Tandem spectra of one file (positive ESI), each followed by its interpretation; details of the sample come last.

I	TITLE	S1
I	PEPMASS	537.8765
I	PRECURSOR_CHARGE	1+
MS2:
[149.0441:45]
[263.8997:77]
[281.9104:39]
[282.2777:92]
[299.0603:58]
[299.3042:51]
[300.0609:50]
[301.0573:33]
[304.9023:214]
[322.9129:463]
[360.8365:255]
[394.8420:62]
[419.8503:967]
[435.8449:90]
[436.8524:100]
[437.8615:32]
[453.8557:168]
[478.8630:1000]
Likely inorganic or metal-containing ion. Confidence 0.80. RT 80.5 min.

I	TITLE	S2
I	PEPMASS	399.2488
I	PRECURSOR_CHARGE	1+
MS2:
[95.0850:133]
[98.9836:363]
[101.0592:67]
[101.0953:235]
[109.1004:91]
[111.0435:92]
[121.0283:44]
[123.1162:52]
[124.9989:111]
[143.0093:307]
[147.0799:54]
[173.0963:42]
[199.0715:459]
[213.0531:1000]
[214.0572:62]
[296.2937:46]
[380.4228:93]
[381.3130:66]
Fragments: 199.0715 C6H16O5P+, 98.9836 H4O4P+. The ion is C18H40O7P+. Likely class: Organic phosphoric acids and derivatives. Confidence 0.96. RT 83.8 min.

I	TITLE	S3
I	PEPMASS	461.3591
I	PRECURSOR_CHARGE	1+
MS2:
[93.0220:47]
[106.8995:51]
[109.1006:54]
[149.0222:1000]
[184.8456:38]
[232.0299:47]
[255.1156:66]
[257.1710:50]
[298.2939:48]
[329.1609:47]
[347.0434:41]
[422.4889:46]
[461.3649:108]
Fragments: 149.0222 C8H5O3+, 109.1006 C8H13+. Ion formula probably C29H49O4+. Confidence 0.51. RT 80.5 min.
Structure candidates for C29H48O4 [M+H]+, most likely first: 1-O-decyl 2-O-undecyl benzene-1,2-dicarboxylate, CCCCCCCCCCCOC(=O)c1ccccc1C(=O)OCCCCCCCCCC: 0.16; 1-O-decyl 2-O-(9-methyldecyl) benzene-1,2-dicarboxylate, CCCCCCCCCCOC(=O)c1ccccc1C(=O)OCCCCCCCCC(C)C: 0.04; other: 0.80

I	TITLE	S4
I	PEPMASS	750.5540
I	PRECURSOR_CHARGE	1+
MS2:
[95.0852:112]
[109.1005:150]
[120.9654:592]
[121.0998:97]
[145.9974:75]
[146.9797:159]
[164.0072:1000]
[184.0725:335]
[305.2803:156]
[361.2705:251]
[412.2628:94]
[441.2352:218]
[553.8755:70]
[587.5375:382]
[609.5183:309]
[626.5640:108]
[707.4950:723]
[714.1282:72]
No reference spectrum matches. No formula scored well. Low-mass fragments fit 121.0998 C9H13+, 109.1005 C8H13+, 95.0852 C7H11+. RT 80.8 min.

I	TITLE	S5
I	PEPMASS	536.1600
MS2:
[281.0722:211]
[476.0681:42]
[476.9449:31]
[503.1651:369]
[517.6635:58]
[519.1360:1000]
Likely siloxane background ion. This scan alone may not settle the call. Confidence 0.93. RT 78.9 min.

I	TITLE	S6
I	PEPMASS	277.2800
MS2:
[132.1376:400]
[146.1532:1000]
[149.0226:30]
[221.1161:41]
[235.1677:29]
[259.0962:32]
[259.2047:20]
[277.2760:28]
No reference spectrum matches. No formula scored well. RT 81.8 min.

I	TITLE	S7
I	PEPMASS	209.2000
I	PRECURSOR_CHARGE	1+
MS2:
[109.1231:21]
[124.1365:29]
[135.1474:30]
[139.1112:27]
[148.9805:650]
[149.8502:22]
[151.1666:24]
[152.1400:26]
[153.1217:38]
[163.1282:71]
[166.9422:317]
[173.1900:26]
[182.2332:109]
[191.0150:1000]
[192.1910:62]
The ion is C13H25N2+. This scan alone may not settle the call. Some main peaks are unassigned, so the spectrum may be mixed. RT 83.3 min.

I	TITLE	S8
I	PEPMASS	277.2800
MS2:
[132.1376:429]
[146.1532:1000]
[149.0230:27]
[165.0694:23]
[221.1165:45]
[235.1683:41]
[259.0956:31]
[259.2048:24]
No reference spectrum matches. No formula scored well. RT 79.2 min.

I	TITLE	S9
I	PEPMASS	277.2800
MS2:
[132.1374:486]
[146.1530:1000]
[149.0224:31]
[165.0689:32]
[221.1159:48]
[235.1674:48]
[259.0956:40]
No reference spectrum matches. No formula scored well. RT 83.9 min.

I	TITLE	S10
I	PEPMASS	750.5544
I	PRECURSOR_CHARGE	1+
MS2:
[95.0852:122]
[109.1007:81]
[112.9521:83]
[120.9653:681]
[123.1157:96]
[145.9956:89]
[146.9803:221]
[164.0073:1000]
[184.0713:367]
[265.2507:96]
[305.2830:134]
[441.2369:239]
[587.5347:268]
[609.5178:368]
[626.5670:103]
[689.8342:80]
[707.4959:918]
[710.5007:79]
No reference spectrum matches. No formula scored well. Low-mass fragments fit 123.1157 C9H15+, 109.1007 C8H13+, 95.0852 C7H11+. RT 82.9 min.

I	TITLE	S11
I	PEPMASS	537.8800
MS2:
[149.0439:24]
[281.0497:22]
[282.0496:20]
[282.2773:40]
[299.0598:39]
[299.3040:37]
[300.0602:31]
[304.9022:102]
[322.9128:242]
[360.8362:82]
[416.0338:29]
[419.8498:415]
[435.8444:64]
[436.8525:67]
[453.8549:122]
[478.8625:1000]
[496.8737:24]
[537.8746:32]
Likely inorganic or metal-containing ion. Confidence 0.80. RT 82.6 min.

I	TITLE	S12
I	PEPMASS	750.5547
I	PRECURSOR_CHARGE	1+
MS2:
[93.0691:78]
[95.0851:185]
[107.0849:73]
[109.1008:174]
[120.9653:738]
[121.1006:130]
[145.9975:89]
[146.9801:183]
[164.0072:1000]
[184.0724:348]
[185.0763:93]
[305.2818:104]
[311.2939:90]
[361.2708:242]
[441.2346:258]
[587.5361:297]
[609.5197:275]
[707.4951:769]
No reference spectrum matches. No formula scored well. Low-mass fragments fit 121.1006 C9H13+, 109.1008 C8H13+, 107.0849 C8H11+, 95.0851 C7H11+, 93.0691 C7H9+. RT 78.7 min.

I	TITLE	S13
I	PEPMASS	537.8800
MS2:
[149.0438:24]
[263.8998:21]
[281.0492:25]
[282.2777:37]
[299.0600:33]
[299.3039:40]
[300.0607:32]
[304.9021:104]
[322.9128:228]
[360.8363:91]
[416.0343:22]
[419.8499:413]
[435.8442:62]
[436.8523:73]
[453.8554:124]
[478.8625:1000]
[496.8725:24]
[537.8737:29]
Likely inorganic or metal-containing ion. Confidence 0.80. RT 79.5 min.

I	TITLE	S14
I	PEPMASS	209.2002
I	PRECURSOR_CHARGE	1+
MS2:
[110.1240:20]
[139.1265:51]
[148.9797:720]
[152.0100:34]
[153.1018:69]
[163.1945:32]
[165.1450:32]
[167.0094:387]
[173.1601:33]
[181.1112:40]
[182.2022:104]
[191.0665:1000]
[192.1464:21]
The ion is C13H25N2+. This scan alone may not settle the call. Some main peaks are unassigned, so the spectrum may be mixed. RT 82.3 min.

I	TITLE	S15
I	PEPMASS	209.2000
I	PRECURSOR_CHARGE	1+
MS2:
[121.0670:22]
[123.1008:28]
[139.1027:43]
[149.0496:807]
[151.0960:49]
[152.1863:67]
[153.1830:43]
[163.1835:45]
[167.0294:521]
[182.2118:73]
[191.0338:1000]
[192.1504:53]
The ion is C13H25N2+. This scan alone may not settle the call. Some main peaks are unassigned, so the spectrum may be mixed. RT 79.1 min.

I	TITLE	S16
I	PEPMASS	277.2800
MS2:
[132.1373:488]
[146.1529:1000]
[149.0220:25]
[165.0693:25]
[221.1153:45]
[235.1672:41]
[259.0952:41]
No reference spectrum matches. No formula scored well. RT 82.8 min.

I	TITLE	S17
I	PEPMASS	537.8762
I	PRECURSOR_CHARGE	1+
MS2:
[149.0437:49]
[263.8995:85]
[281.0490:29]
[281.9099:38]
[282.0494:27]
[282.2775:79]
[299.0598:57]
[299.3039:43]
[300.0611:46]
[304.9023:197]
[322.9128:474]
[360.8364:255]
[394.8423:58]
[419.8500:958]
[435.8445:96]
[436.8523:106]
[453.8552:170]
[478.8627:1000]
Likely inorganic or metal-containing ion. Confidence 0.80. RT 81.6 min.

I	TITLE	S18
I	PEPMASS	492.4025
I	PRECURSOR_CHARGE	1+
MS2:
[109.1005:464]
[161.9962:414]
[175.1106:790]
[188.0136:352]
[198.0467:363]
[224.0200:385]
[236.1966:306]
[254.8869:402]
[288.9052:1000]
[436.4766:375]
Assigned ions: 175.1106 C12H15O+, 109.1005 C8H13+. Ion formula probably C30H54NO4+. RT 79.0 min.

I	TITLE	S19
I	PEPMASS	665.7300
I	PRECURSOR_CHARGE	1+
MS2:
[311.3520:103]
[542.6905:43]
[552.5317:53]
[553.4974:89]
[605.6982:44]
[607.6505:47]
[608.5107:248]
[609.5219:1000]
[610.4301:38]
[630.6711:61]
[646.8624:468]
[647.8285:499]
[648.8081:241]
Likely inorganic or metal-containing ion. Confidence 0.65. RT 79.6 min.

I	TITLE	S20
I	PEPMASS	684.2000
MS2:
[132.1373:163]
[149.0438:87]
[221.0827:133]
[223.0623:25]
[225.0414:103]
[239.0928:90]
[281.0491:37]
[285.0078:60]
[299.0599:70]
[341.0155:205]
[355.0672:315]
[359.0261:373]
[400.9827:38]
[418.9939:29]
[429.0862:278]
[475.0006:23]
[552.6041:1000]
Likely siloxane background ion. Confidence 0.95. RT 83.2 min.

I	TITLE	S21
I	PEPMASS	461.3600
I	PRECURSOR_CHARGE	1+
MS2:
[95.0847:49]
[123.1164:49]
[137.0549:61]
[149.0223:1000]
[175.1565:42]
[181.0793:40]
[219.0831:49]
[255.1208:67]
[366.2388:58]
Fragments: 149.0223 C8H5O3+, 95.0847 C7H11+. C29H49O4+; most likely C29H48O4 as [M+H]+. No structure assigned. Likely class: Benzene and substituted derivatives. Confidence 0.76. RT 83.6 min.
Structure candidates for C29H48O4 [M+H]+, most likely first: 1-O-decyl 2-O-undecyl benzene-1,2-dicarboxylate, CCCCCCCCCCCOC(=O)c1ccccc1C(=O)OCCCCCCCCCC: 0.11; 2-henicosoxycarbonylbenzoic acid, CCCCCCCCCCCCCCCCCCCCCOC(=O)c1ccccc1C(=O)O: 0.03; other: 0.86

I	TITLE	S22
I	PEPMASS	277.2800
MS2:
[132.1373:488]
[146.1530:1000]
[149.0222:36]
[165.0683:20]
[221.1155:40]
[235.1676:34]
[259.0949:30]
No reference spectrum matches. No formula scored well. RT 80.2 min.

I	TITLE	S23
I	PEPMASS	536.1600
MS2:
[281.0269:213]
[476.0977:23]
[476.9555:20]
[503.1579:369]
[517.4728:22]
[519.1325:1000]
Likely siloxane background ion. This scan alone may not settle the call. Confidence 0.93. RT 82.0 min.

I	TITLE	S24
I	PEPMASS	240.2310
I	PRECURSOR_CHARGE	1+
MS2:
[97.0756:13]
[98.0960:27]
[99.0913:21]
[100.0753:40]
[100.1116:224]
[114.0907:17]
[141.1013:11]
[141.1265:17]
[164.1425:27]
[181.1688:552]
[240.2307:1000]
Fragments: 100.1116 C6H14N+, 100.0753 C5H10NO+, 98.0960 C6H12N+. Ion formula probably C15H30NO+. RT 80.2 min.

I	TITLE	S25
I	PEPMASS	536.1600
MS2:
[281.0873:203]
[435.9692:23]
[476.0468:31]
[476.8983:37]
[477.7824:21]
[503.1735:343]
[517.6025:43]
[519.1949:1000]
Likely siloxane background ion. This scan alone may not settle the call. Confidence 0.93. RT 81.0 min.

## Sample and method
Sample origin: Homo sapiens
Acquired on: LTQ Orbitrap Velos
Study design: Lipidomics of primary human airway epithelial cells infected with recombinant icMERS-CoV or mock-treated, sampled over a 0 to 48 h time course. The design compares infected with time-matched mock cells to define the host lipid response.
Time: 48 h
Method: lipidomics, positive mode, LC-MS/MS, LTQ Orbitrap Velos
Treatment: icMERS-CoV infection
Material: primary human airway epithelial cells
Extract: MPLEx chloroform/methanol, lipid phase
Project: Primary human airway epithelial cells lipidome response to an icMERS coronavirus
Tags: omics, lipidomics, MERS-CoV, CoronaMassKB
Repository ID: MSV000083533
